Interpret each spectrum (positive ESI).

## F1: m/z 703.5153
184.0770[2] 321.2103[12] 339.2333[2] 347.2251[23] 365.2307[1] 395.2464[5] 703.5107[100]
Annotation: Candidate ion formulas, none certain: C41H72N2O5P+ 0.09. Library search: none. Eluted at 2.9 min.

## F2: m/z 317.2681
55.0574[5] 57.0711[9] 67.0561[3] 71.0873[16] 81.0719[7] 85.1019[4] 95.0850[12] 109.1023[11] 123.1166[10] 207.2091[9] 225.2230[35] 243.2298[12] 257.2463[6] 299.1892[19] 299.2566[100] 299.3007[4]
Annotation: By mass alone: 109.1023 C8H13+, 95.0850 C7H11+. No formula scored well. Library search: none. Eluted at 2.3 min.

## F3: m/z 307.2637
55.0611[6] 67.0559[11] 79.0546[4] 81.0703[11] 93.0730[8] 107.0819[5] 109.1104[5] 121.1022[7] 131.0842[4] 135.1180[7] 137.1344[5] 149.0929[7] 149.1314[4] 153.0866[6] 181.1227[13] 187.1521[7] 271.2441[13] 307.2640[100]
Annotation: The ion is C20H35O2+. Eluted at 2.4 min.

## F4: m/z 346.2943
67.0562[4] 69.0711[4] 81.0712[6] 83.0863[5](C6H11+) 93.0704[5](C7H9+) 95.0853[6](C7H11+) 107.0853[5](C8H11+) 121.1003[20](C9H13+) 123.1165[5](C9H15+) 135.1163[22](C10H15+) 137.1319[5](C10H17+) 149.1330[10](C11H17+ loss of C8H23NO4) 219.2096[52](C16H27+ loss of C3H13NO4) 237.2212[67](C16H29O+ loss of C3H11NO3) 255.2311[16](C16H31O2+ loss of C3H9NO2) 311.2574[56](C19H35O3+ loss of H2O + NH3) 329.2688[100](C19H37O4+ loss of NH3) 346.2960[14](precursor)
Annotation: Likely formula C19H36O4 ([M+NH4]+, ion C19H40NO4+). Likely class: Glycerolipids. (p = 0.98). Eluted at 2.3 min.

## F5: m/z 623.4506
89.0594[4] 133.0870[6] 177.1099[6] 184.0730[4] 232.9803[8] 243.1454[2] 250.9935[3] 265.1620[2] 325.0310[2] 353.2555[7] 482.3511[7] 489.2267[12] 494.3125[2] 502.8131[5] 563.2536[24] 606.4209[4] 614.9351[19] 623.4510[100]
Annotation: Ion formula probably C36H63O8+. Eluted at 2.7 min.

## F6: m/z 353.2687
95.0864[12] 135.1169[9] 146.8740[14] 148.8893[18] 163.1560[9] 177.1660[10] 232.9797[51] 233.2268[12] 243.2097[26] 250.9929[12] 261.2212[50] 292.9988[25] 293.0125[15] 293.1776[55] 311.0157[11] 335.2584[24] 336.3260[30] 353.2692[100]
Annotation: Ion formula probably C21H37O4+. Eluted at 1.9 min.

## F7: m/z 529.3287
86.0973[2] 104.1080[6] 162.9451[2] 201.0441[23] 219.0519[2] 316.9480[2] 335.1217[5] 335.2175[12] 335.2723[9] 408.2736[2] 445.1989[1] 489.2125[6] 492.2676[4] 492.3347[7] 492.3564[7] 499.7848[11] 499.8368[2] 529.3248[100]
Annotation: By mass alone: 104.1080 C5H14NO+, 86.0973 C5H12N+. No formula scored well. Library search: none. Eluted at 2.1 min.

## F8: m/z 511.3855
86.0978[5] 104.1076[22](C5H14NO+) 105.1104[6] 124.9998[8](C2H6O4P+) 184.0730[100](C5H15NO4P+) 185.0763[30] 328.2906[6] 493.3455[45] 509.7167[4]
Annotation: Likely formula C25H52NO6P ([M+NH4]+, ion C25H56N2O6P+). Likely class: Glycerophospholipids. (p = 0.75). Eluted at 2.1 min.

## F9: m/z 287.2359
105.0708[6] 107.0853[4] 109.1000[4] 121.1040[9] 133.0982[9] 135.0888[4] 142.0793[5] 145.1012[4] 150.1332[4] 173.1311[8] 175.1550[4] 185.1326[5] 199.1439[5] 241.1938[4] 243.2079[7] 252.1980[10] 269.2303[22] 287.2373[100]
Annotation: The ion is C20H31O+. May be an in-source fragment. Eluted at 2.3 min.

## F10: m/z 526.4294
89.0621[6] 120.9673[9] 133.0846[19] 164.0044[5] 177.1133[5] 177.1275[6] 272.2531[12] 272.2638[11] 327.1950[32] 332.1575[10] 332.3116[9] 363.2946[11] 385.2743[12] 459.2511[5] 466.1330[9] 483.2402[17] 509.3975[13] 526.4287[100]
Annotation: Ion formula probably C27H60NO8+. The call may need more than this one scan. Eluted at 1.6 min.

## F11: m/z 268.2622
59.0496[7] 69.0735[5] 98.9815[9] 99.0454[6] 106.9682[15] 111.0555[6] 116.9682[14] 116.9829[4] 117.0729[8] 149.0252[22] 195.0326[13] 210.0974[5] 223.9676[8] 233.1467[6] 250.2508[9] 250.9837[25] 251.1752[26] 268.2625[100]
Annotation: Ion formula probably C17H34NO+. Another ion of the same compound would help confirm this. Eluted at 1.6 min.

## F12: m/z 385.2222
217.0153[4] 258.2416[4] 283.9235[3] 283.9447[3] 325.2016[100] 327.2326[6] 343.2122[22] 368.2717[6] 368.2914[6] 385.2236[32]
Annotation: Mass differences fit C2H2O to 343.2122, C2H4O2 to 325.2016. Candidate ion formulas, none certain: C21H29N4O3+ 0.14. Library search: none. Eluted at 2.5 min.

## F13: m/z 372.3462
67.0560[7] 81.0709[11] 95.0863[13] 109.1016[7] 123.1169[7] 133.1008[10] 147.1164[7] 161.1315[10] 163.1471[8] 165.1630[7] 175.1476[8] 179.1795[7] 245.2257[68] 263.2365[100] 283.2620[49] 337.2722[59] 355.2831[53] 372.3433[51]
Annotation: By mass alone: 147.1164 C11H15+, 133.1008 C10H13+, 123.1169 C9H15+, 109.1016 C8H13+, 95.0863 C7H11+, 81.0709 C6H9+. No formula scored well. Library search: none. Eluted at 2.4 min.

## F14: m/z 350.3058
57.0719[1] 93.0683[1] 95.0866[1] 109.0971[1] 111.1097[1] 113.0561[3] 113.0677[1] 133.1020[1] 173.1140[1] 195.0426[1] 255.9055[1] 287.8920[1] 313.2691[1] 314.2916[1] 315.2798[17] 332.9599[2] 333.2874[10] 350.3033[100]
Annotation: Ion formula probably C22H40NO2+. This scan alone may not settle the call. Eluted at 2.6 min.

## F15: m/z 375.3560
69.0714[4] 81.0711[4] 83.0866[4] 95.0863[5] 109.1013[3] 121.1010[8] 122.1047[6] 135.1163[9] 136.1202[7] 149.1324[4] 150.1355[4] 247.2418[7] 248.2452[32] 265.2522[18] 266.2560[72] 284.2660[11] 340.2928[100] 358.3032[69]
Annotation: By mass alone: 135.1163 C10H15+, 121.1010 C9H13+. No formula scored well. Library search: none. Eluted at 3.0 min.

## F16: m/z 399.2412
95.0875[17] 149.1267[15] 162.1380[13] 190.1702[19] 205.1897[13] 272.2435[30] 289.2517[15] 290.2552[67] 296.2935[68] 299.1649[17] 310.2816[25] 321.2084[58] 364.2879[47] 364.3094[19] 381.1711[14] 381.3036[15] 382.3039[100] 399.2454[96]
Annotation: No formula scored well. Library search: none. Eluted at 2.5 min.

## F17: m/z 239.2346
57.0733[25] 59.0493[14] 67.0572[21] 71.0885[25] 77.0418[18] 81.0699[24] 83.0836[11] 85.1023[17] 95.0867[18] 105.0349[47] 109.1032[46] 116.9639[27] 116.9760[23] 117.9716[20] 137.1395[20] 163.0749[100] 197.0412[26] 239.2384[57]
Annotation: No formula scored well. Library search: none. Eluted at 2.7 min.

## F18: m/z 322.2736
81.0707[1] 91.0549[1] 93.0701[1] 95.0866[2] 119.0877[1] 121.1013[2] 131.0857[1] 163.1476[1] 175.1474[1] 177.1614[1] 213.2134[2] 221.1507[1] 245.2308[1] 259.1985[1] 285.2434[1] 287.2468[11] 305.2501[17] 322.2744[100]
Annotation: The ion is C20H36NO2+. Eluted at 1.9 min.

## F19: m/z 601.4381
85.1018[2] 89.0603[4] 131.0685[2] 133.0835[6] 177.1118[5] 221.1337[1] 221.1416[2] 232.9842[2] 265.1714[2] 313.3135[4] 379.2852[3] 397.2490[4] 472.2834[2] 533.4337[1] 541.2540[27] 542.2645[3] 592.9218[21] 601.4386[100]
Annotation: By mass alone: 89.0603 C4H9O2+, 85.1018 C6H13+. No formula scored well. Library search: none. Eluted at 2.8 min.

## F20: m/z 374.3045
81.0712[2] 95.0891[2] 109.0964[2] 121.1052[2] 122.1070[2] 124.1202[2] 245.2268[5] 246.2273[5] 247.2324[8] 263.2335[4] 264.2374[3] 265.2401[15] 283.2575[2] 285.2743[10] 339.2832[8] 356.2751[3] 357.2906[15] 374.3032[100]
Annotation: No formula scored well. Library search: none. Eluted at 2.4 min.

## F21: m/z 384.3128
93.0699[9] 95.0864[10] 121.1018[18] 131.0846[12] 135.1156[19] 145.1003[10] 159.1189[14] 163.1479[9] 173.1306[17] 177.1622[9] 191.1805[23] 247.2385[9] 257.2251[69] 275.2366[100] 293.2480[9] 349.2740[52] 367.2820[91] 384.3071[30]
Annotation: By mass alone: 163.1479 C12H19+, 121.1018 C9H13+, 95.0864 C7H11+, 93.0699 C7H9+. No formula scored well. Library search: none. Eluted at 2.4 min.

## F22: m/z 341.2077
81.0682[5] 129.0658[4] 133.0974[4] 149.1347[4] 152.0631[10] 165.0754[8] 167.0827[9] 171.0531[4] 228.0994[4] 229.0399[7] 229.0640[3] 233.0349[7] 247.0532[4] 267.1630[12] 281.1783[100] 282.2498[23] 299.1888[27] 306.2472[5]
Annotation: The ion is C17H34KO4+. Another ion of the same compound would help confirm this. Eluted at 1.9 min.

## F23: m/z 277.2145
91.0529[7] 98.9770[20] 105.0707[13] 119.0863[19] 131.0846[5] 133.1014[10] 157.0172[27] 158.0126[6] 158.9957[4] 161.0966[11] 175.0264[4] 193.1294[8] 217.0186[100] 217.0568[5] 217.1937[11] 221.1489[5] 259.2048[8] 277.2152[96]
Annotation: Ion formula probably C18H29O2+. Eluted at 1.8 min.

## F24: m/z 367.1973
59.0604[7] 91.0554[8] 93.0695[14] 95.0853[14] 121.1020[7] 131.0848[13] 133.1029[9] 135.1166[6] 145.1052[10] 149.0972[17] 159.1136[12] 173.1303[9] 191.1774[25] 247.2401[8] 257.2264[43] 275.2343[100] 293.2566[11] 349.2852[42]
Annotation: By mass alone: 149.0972 C10H13O+, 135.1166 C10H15+, 121.1020 C9H13+, 95.0853 C7H11+, 93.0695 C7H9+, 59.0604 C2H7N2+. No formula scored well. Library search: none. Eluted at 2.4 min.

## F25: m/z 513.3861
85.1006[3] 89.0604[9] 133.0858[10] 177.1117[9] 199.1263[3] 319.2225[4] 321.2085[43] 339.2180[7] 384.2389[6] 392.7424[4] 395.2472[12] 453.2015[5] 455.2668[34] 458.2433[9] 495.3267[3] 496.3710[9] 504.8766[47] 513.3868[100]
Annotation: By mass alone: 89.0604 C4H9O2+, 85.1006 C6H13+. No formula scored well. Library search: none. Eluted at 3.0 min.

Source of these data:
Organism or sample type: Homo sapiens
Sample: strain: Huh-7; material: cultured liver cells; method: positive mode QTOF
Study: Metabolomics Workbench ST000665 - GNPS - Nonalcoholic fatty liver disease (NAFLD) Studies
Keywords: Metabolomics Workbench, ST000665, MS analysis
MassIVE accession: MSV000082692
